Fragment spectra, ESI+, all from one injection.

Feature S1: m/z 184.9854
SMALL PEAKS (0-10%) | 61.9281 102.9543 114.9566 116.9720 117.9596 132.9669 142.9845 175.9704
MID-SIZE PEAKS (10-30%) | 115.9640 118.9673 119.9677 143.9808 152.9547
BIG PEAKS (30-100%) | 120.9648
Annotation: Likely inorganic or metal-containing ion. Estimated probability 0.80. tR 11.9 min.

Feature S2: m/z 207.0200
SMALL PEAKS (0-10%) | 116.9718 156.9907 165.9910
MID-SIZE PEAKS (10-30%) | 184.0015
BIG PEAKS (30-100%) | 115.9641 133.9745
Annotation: Likely inorganic or metal-containing ion. A better scan would help confirm this. Estimated probability 0.78. tR 11.9 min.

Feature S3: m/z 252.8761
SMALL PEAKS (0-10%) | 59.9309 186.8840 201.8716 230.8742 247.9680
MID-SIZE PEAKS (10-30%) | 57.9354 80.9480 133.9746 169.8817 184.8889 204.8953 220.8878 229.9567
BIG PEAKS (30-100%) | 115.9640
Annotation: Likely inorganic or metal-containing ion. Estimated probability 0.80. tR 11.9 min.

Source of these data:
Source: Rattus norvegicus
Acquired on: Q Exactive
Material: cecum
Extract: 50% MeOH
Setting: site MI
Method: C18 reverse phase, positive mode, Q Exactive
Title: CMI - SEED - Cecum Metabolomics
Accession: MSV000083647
